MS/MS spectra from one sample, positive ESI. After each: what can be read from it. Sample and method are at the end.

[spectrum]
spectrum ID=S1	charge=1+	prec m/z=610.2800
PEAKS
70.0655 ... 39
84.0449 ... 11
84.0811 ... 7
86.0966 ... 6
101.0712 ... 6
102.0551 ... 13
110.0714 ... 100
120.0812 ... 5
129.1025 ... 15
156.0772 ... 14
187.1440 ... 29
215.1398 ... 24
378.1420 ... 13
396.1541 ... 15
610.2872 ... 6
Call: Best ion formula, uncertain: C24H41N7NaO10+. Another ion of the same compound would help confirm this. Estimated probability 0.61. Retention time: 29 s.
Annotated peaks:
  70.0655: C4H8N+
  84.0449: C4H6NO+
  84.0811: C5H10N+
  86.0966: C5H12N+
  101.0712: C4H9N2O+
  102.0551: C4H8NO2+
  110.0714: C5H8N3+
  120.0812: C8H10N+
  129.1025: C6H13N2O+
  156.0772: C6H10N3O2+
  187.1440: C9H19N2O2+
  215.1398: C10H19N2O3+
  378.1420: C16H20N5O6+
  610.2872: C24H41N7NaO10+ (precursor)

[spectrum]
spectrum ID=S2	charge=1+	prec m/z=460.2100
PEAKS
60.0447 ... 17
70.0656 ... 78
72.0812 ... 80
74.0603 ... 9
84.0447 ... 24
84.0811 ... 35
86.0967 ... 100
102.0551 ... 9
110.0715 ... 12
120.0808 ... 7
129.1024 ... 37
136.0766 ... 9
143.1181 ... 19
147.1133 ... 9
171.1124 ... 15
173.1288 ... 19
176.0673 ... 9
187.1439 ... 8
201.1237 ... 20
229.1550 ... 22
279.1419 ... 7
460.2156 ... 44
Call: Fragments with one fitting formula: 173.1288 C8H17N2O2+, 147.1133 C6H15N2O2+, 143.1181 C7H15N2O+, 136.0766 C8H10NO+, 129.1024 C6H13N2O+, 120.0808 C8H10N+, 110.0715 C5H8N3+, 102.0551 C4H8NO2+, 86.0967 C5H12N+, 84.0811 C5H10N+, 84.0447 C4H6NO+, 74.0603 C3H8NO+, 72.0812 C4H10N+, 70.0656 C4H8N+, 60.0447 C2H6NO+. Often a marker: 86.0967 (leucine or isoleucine immonium), 84.0811 (lysine or pipecolate immonium), 84.0447 (glutamate or glutamine fragment); isomers are possible. No formula scored well. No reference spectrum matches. Retention time: 118 s.

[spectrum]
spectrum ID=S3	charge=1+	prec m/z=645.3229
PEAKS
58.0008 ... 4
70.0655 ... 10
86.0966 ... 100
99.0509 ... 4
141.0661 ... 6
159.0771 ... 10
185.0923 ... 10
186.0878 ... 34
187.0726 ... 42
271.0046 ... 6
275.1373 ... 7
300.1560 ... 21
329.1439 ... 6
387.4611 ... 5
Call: Best ion formula, uncertain: C26H45N8O11+. Estimated probability 0.62. Retention time: 104 s.
Annotated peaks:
  70.0655: C4H8N+
  86.0966: C5H12N+
  141.0661: C6H9N2O2+
  159.0771: C6H11N2O3+
  185.0923: C8H13N2O3+
  186.0878: C7H12N3O3+
  271.0046: C5H7N2O11+
  275.1373: C11H15N8O+
  329.1439: C12H25O10+

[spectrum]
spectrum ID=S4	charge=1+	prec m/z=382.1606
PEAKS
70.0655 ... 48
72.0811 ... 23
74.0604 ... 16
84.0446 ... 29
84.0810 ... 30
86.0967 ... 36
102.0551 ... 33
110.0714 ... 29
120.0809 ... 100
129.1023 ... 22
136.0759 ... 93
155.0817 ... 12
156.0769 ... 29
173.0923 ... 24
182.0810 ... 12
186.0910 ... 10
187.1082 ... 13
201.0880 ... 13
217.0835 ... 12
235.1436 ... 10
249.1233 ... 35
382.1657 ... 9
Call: Tentatively Ala-Glu-Tyr, CC(N)C(=O)NC(CCC(=O)O)C(=O)NC(Cc1ccc(O)cc1)C(=O)O or a related isomer (C17H23N3O7, [M+H]+). Estimated probability 0.51. Retention time: 31 s.
Annotated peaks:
  70.0655: C4H8N+
  72.0811: C4H10N+
  74.0604: C3H8NO+
  84.0446: C4H6NO+
  84.0810: C5H10N+
  86.0967: C5H12N+
  102.0551: C4H8NO2+
  110.0714: C5H8N3+
  120.0809: C8H10N+
  129.1023: C6H13N2O+
  136.0759: C8H10NO+
  155.0817: C7H11N2O2+
  156.0769: C6H10N3O2+
  173.0923: C7H13N2O3+
  182.0810: C9H12NO3+
  186.0910: C12H12NO+
  187.1082: C8H15N2O3+
  201.0880: C8H13N2O4+
  235.1436: C13H19N2O2+
  249.1233: C13H17N2O3+
  382.1657: C17H24N3O7+ (precursor)
Candidates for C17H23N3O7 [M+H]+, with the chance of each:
  Ala-Glu-Tyr, CC(N)C(=O)NC(CCC(=O)O)C(=O)NC(Cc1ccc(O)cc1)C(=O)O: 0.11
  something else: 0.89

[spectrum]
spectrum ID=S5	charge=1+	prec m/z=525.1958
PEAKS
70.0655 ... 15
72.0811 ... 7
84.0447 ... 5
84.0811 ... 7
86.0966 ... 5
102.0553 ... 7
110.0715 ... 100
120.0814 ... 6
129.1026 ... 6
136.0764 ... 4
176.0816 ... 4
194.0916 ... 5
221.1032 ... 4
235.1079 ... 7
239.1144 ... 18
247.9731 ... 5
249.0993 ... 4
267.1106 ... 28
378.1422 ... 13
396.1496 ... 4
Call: Fragments with one fitting formula: 129.1026 C6H13N2O+, 120.0814 C8H10N+, 110.0715 C5H8N3+, 102.0553 C4H8NO2+, 84.0811 C5H10N+, 72.0811 C4H10N+, 70.0655 C4H8N+. Often a marker: 110.0715 (histidine immonium), 70.0655 (proline immonium); isomers are possible. No formula scored well. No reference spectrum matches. Retention time: 41 s.

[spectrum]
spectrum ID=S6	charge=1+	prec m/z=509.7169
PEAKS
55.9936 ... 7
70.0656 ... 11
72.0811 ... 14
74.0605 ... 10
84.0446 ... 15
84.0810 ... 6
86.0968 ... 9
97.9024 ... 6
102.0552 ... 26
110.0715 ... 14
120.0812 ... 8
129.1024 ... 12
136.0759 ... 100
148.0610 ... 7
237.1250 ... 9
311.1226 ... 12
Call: Fragments with one fitting formula: 136.0759 C8H10NO+, 129.1024 C6H13N2O+, 120.0812 C8H10N+, 110.0715 C5H8N3+, 102.0552 C4H8NO2+, 86.0968 C5H12N+, 84.0810 C5H10N+, 84.0446 C4H6NO+, 74.0605 C3H8NO+, 72.0811 C4H10N+, 70.0656 C4H8N+. Often a marker: 136.0759 (tyrosine immonium), 84.0446 (glutamate or glutamine fragment); isomers are possible. No formula scored well. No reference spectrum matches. Retention time: 44 s.

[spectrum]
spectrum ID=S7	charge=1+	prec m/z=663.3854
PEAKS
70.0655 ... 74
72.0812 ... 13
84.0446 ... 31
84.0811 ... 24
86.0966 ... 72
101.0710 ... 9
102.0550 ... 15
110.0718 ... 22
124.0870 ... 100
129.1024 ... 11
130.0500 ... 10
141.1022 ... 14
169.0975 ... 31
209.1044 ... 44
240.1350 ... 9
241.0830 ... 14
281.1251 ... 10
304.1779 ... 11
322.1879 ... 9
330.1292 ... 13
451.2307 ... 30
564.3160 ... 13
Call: Fragments with one fitting formula: 169.0975 C8H13N2O2+, 141.1022 C7H13N2O+, 130.0500 C5H8NO3+, 129.1024 C6H13N2O+, 124.0870 C6H10N3+, 102.0550 C4H8NO2+, 101.0710 C4H9N2O+, 86.0966 C5H12N+, 84.0811 C5H10N+, 84.0446 C4H6NO+, 72.0812 C4H10N+, 70.0655 C4H8N+. Often a marker: 86.0966 (leucine or isoleucine immonium), 84.0811 (lysine or pipecolate immonium), 84.0446 (glutamate or glutamine fragment); isomers are possible. No formula scored well. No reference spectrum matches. Retention time: 137 s.

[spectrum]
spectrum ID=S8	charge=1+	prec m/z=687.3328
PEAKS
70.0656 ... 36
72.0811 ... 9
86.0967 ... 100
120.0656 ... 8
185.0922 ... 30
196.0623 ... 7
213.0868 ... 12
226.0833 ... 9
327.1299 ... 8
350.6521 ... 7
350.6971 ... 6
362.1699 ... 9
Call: Best ion formula, uncertain: C28H47N8O12+. Estimated probability 0.65. Retention time: 44 s.
Annotated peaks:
  70.0656: C4H8N+
  72.0811: C4H10N+
  86.0967: C5H12N+
  120.0656: C4H10NO3+
  185.0922: C8H13N2O3+
  196.0623: C10H6N5+
  213.0868: C9H13N2O4+

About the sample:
Species: Mus musculus
Instrument: Q Exactive
Study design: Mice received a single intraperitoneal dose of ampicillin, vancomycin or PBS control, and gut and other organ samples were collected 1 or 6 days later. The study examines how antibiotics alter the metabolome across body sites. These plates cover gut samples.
Extract: methanol-water (1:1)
Material: duodenum
Method: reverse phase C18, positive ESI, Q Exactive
Data set: ABX 3D Mouse Plates 1-16
Accession: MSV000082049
